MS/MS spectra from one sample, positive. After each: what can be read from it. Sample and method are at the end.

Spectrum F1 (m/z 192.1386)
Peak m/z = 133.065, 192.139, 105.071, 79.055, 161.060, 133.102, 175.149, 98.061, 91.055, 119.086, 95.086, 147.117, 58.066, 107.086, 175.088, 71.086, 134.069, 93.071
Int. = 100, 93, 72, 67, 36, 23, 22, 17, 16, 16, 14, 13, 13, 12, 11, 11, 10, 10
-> C12H18NO+; most likely C12H17NO as [M+H]+. No structure assigned. Confidence 0.81. Eluted at 13.1 min.
Fragment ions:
  58.066 = C3H8N+
  71.086 = C5H11+
  79.055 = C6H7+
  91.055 = C7H7+
  93.071 = C7H9+ (loss of C5H9NO)
  95.086 = C7H11+ (loss of C5H7NO)
  98.061 = C5H8NO+ (loss of C7H10)
  105.071 = C8H9+ (loss of C4H9NO)
  107.086 = C8H11+ (loss of C4H7NO)
  119.086 = C9H11+ (loss of C3H7NO)
  133.065 = C9H9O+ (loss of C3H9N)
  133.102 = C10H13+ (loss of C2H5NO)
  147.117 = C11H15+ (loss of CH3NO)
  192.139 = precursor

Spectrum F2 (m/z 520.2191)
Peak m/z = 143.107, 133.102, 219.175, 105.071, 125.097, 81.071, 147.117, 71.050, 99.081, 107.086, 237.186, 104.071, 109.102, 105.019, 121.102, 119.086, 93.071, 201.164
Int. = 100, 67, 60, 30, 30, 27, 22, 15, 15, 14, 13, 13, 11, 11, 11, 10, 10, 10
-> Formula candidates: C26H34NO10+ 0.82. If C26H34NO10+: fragment formulas: 237.186 C15H25O2+, 219.175 C15H23O+, 147.117 C11H15+, 143.107 C8H15O2+, 133.102 C10H13+, 125.097 C8H13O+, 121.102 C9H13+, 119.086 C9H11+, 109.102 C8H13+, 107.086 C8H11+, 105.071 C8H9+, 105.019 C3H5O4+, 99.081 C6H11O+, 93.071 C7H9+, 81.071 C6H9+, 71.050 C4H7O+. Eluted at 12.9 min.

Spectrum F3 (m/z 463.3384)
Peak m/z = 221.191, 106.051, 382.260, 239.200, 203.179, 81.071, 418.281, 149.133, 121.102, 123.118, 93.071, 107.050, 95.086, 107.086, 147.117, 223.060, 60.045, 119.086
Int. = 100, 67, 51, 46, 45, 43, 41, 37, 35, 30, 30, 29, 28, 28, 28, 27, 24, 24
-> Neutral losses: C2H7N to 418.281. Low-mass fragments fit 149.133 C11H17+, 123.118 C9H15+, 121.102 C9H13+, 119.086 C9H11+, 107.086 C8H11+, 107.050 C7H7O+, 106.051 C3H8NO3+, 95.086 C7H11+, 93.071 C7H9+, 81.071 C6H9+, 60.045 C2H6NO+. Formula candidates: C23H47N2O7+ 0.24. Eluted at 12.7 min.

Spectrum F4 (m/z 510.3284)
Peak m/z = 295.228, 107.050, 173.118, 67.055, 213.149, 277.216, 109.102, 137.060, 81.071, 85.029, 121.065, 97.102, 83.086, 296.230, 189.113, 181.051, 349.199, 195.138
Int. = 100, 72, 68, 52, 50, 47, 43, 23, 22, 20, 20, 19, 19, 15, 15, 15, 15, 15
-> C24H48NO10+; most likely C24H44O10 as [M+NH4]+. No structure assigned. Confidence 0.96. Eluted at 14.4 min.
Fragment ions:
  67.055 = C5H7+
  81.071 = C6H9+
  83.086 = C6H11+
  85.029 = C4H5O2+
  97.102 = C7H13+
  107.050 = C7H7O+
  109.102 = C8H13+
  121.065 = C8H9O+
  137.060 = C8H9O2+
  173.118 = C9H17O3+
  181.051 = C9H9O4+
  189.113 = C9H17O4+
  213.149 = C12H21O3+

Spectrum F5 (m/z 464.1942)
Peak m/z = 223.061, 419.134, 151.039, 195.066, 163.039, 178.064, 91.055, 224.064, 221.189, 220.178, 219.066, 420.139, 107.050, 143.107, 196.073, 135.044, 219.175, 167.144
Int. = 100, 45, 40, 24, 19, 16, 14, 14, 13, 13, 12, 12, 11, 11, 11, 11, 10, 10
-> Low-mass fragments fit 167.144 C11H19O+, 151.039 C8H7O3+, 143.107 C8H15O2+, 107.050 C7H7O+, 91.055 C7H7+. Eluted at 12.4 min.

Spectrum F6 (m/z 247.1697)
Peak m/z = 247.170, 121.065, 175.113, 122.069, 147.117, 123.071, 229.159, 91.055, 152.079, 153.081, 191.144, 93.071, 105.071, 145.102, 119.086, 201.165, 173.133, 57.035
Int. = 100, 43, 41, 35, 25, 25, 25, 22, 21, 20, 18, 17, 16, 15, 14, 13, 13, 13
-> C16H23O2+; most likely C16H22O2 as [M+H]+. No structure assigned. Confidence 0.75. Eluted at 12.9 min.
Fragment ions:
  57.035 = C3H5O+
  91.055 = C7H7+
  93.071 = C7H9+
  105.071 = C8H9+
  119.086 = C9H11+
  121.065 = C8H9O+
  145.102 = C11H13+
  147.117 = C11H15+
  173.133 = C13H17+ (loss of C3H6O2)
  175.113 = C12H15O+ (loss of C4H8O)
  191.144 = C13H19O+ (loss of C3H4O)
  201.165 = C15H21+ (loss of CH2O2)
  229.159 = C16H21O+ (loss of H2O)
  247.170 = precursor

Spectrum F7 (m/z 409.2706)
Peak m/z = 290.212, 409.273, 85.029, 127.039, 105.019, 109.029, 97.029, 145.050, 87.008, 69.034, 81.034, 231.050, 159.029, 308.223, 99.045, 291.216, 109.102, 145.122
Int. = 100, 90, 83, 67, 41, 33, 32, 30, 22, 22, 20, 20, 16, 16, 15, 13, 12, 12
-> C22H37N2O5+; most likely C22H36N2O5 as [M+H]+. No structure assigned. Confidence 0.91. Eluted at 12.5 min.
Fragment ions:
  69.034 = C4H5O+
  81.034 = C5H5O+
  85.029 = C4H5O2+
  87.008 = C3H3O3+
  97.029 = C5H5O2+
  99.045 = C5H7O2+
  105.019 = C3H5O4+
  109.029 = C6H5O2+
  109.102 = C8H13+
  127.039 = C6H7O3+
  145.050 = C6H9O4+
  145.122 = C8H17O2+
  159.029 = C6H7O5+
  308.223 = C18H30NO3+
  409.273 = precursor

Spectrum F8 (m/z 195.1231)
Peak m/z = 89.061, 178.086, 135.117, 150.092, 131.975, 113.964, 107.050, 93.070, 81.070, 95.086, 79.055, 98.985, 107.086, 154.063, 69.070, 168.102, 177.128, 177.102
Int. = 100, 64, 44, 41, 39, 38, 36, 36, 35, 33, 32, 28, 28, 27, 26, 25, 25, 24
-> Tentative composition C8H19O5+. Some main peaks are unassigned, so the spectrum may be mixed. Eluted at 13.9 min.

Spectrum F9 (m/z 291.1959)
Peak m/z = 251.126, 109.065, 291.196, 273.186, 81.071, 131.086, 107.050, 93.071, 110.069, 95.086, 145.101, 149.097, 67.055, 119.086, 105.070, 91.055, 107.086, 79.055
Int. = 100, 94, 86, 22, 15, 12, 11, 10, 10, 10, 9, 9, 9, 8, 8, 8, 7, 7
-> Composition C18H27O3+; not identified further. Confidence 1.00. Eluted at 14.5 min.
Fragment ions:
  67.055 = C5H7+
  79.055 = C6H7+
  81.071 = C6H9+
  91.055 = C7H7+
  93.071 = C7H9+
  95.086 = C7H11+
  105.070 = C8H9+
  107.050 = C7H7O+
  107.086 = C8H11+
  109.065 = C7H9O+
  119.086 = C9H11+
  131.086 = C10H11+
  145.101 = C11H13+
  149.097 = C10H13O+
  273.186 = C18H25O2+ (loss of H2O)
  291.196 = precursor

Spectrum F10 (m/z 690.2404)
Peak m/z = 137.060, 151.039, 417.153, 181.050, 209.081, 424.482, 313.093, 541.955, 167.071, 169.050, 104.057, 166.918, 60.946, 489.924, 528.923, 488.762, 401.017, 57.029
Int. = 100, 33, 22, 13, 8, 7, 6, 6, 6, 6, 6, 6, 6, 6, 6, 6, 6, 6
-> C33H40NO15+; most likely C33H36O15 as [M+NH4]+. No structure assigned. Confidence 0.89. Eluted at 14.6 min.
Fragment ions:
  137.060 = C8H9O2+
  151.039 = C8H7O3+
  167.071 = C9H11O3+
  169.050 = C8H9O4+
  181.050 = C9H9O4+
  209.081 = C11H13O4+
  313.093 = C14H17O8+

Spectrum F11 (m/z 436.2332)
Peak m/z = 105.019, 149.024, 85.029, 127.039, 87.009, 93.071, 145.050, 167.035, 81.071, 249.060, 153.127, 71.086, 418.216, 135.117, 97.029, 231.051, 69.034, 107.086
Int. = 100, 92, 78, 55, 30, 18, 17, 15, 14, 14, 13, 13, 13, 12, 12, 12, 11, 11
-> Low-mass fragments fit 145.050 C6H9O4+, 135.117 C10H15+, 127.039 C6H7O3+, 107.086 C8H11+, 105.019 C3H5O4+, 97.029 C5H5O2+, 93.071 C7H9+, 87.009 C3H3O3+, 85.029 C4H5O2+, 81.071 C6H9+, 71.086 C5H11+, 69.034 C4H5O+. Formula candidates: C23H34NO7+ 0.46. Eluted at 13.8 min.

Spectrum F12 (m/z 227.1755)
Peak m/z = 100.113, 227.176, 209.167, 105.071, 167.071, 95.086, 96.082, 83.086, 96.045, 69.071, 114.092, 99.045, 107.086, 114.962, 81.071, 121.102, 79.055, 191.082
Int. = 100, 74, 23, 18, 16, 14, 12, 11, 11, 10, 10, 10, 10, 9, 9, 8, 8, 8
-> Tentative composition C12H23N2O2+. Confidence 0.60. Eluted at 12.3 min.
Possible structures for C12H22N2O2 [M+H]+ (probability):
  1,8-diazacyclotetradeca-7,14-diene-7,14-diol, OC1=NCCCCCC(O)=NCCCCC1, p=13%
  none of these, p=87%
Fragment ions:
  69.071 = C5H9+
  79.055 = C6H7+
  81.071 = C6H9+
  83.086 = C6H11+
  95.086 = C7H11+
  96.045 = C5H6NO+
  96.082 = C6H10N+
  99.045 = C5H7O2+
  100.113 = C6H14N+
  105.071 = C8H9+
  107.086 = C8H11+
  114.092 = C6H12NO+
  121.102 = C9H13+
  227.176 = precursor

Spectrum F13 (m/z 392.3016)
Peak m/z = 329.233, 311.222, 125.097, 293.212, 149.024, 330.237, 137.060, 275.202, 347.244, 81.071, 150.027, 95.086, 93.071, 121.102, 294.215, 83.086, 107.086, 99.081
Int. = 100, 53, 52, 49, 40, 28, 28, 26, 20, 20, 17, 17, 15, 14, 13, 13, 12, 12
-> Tentative composition C20H42NO6+. Confidence 0.59. Eluted at 13.2 min.
Fragment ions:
  81.071 = C6H9+
  83.086 = C6H11+
  93.071 = C7H9+
  95.086 = C7H11+
  99.081 = C6H11O+
  107.086 = C8H11+
  121.102 = C9H13+
  125.097 = C8H13O+
  137.060 = C8H9O2+
  275.202 = C18H27O2+
  293.212 = C18H29O3+ (loss of C2H13NO3)
  329.233 = C18H33O5+ (loss of C2H9NO)
  347.244 = C18H35O6+ (loss of C2H7N)

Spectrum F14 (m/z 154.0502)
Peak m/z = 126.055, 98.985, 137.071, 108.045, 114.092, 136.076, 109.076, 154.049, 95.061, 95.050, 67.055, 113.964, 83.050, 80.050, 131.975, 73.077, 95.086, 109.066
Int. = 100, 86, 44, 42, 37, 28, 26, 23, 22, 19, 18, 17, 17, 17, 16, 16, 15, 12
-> C7H8NO3+; most likely C7H7NO3 as [M+H]+. No structure assigned. Some main peaks are unassigned, so the spectrum may be mixed. Eluted at 12.5 min.

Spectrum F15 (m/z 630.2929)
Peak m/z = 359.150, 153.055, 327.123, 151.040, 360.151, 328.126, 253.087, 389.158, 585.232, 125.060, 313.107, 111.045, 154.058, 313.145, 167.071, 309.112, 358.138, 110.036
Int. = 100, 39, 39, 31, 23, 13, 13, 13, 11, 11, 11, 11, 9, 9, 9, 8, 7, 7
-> Low-mass fragments fit 153.055 C8H9O3+, 125.060 C7H9O2+, 111.045 C6H7O2+. Eluted at 14.1 min.

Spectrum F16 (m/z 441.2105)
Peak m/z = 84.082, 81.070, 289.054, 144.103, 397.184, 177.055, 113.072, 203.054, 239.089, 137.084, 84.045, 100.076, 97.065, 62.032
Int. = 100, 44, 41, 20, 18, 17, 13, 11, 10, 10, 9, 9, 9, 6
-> Low-mass fragments fit 144.103 C7H14NO2+, 113.072 C5H9N2O+, 100.076 C5H10NO+, 97.065 C6H9O+, 84.082 C5H10N+, 84.045 C4H6NO+, 81.070 C6H9+. Possible markers: 84.082 (lysine or pipecolate immonium). Eluted at 13.8 min.

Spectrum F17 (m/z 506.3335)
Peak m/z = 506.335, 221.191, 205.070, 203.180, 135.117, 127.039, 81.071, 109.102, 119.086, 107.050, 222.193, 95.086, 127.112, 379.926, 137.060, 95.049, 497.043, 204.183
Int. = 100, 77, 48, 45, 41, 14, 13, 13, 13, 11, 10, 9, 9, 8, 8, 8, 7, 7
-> Low-mass fragments fit 135.117 C10H15+, 127.039 C6H7O3+, 119.086 C9H11+, 109.102 C8H13+, 107.050 C7H7O+, 95.086 C7H11+, 95.049 C6H7O+, 81.071 C6H9+. Eluted at 13.9 min.

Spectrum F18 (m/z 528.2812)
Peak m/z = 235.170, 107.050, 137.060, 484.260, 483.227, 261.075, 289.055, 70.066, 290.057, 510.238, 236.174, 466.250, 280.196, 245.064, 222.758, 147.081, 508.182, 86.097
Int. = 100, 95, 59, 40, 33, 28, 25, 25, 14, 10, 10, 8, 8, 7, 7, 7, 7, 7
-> Tentative composition C26H42NO10+. Confidence 0.60. Eluted at 13.2 min.
Fragment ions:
  107.050 = C7H7O+
  137.060 = C8H9O2+
  147.081 = C10H11O+
  235.170 = C15H23O2+

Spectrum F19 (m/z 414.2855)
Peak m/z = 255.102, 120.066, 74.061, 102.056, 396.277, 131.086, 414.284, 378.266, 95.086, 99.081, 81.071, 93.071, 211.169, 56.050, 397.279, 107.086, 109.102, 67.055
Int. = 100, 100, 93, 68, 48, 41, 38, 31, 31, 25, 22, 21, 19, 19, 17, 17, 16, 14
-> C22H40NO6+; most likely C22H39NO6 as [M+H]+. No structure assigned. Confidence 0.97. Eluted at 13.4 min.
Fragment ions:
  56.050 = C3H6N+
  67.055 = C5H7+
  74.061 = C3H8NO+
  81.071 = C6H9+
  93.071 = C7H9+
  95.086 = C7H11+
  99.081 = C6H11O+
  102.056 = C4H8NO2+
  107.086 = C8H11+
  109.102 = C8H13+
  120.066 = C4H10NO3+
  131.086 = C10H11+
  378.266 = C22H36NO4+ (loss of 2 H2O)
  396.277 = C22H38NO5+ (loss of H2O)
  414.284 = precursor

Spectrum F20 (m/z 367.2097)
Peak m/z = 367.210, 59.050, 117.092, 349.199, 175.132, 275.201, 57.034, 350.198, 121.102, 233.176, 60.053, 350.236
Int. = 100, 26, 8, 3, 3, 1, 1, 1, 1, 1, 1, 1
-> C18H32NaO6+; most likely C18H32O6 as [M+Na]+. No structure assigned. Confidence 0.81. Eluted at 13.6 min.
Fragment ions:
  57.034 = C3H5O+
  59.050 = C3H7O+
  117.092 = C6H13O2+
  367.210 = precursor

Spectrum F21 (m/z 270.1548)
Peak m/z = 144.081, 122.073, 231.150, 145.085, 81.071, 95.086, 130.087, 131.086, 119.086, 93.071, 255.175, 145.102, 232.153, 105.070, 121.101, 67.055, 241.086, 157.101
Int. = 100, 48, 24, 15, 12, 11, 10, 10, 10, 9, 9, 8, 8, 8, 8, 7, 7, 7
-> Low-mass fragments fit 130.087 C6H12NO2+, 95.086 C7H11+, 93.071 C7H9+, 81.071 C6H9+, 67.055 C5H7+. Formula candidates: C10H24NO7+ 0.40. Eluted at 14.6 min.

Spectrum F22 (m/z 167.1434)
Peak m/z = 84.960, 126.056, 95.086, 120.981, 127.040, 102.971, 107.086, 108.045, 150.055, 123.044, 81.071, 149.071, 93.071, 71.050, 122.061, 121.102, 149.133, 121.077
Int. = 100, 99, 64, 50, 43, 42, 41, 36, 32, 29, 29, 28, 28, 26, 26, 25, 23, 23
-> C11H19O+; most likely C11H18O as [M+H]+. No structure assigned. Some main peaks are unassigned, so the spectrum may be mixed. Eluted at 12.1 min.

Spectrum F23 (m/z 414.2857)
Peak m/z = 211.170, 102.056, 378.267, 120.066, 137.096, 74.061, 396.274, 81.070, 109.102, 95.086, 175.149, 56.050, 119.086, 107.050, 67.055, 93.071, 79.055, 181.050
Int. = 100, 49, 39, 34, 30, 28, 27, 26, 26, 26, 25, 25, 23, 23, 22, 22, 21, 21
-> Low-mass fragments fit 120.066 C4H10NO3+, 119.086 C9H11+, 109.102 C8H13+, 107.050 C7H7O+, 102.056 C4H8NO2+, 95.086 C7H11+, 93.071 C7H9+, 81.070 C6H9+, 79.055 C6H7+, 74.061 C3H8NO+, 67.055 C5H7+. Eluted at 14.2 min.

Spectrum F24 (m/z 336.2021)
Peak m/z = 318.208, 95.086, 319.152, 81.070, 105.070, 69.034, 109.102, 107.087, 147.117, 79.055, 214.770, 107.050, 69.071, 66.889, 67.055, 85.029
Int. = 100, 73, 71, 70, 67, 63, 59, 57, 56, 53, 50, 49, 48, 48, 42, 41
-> Tentative composition C15H30NO7+. Another ion of the same compound would help confirm this. Confidence 0.65. Eluted at 12.1 min.
Fragment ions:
  67.055 = C5H7+
  69.034 = C4H5O+
  69.071 = C5H9+
  79.055 = C6H7+
  81.070 = C6H9+
  85.029 = C4H5O2+
  95.086 = C7H11+
  105.070 = C8H9+
  107.050 = C7H7O+
  107.087 = C8H11+
  109.102 = C8H13+
  147.117 = C11H15+

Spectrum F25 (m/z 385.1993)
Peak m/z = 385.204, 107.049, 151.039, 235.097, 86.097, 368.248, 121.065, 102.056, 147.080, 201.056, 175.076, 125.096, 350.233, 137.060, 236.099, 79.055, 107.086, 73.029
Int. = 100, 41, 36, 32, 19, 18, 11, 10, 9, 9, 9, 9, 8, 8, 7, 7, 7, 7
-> Low-mass fragments fit 121.065 C8H9O+, 107.086 C8H11+, 107.049 C7H7O+, 102.056 C4H8NO2+, 86.097 C5H12N+, 79.055 C6H7+, 73.029 C3H5O2+. Possible markers: 86.097 (leucine or isoleucine immonium). Eluted at 12.7 min.

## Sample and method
Source: Cyrtopodium glutiniferum
Mass spectrometer: Q Exactive Plus
Preparation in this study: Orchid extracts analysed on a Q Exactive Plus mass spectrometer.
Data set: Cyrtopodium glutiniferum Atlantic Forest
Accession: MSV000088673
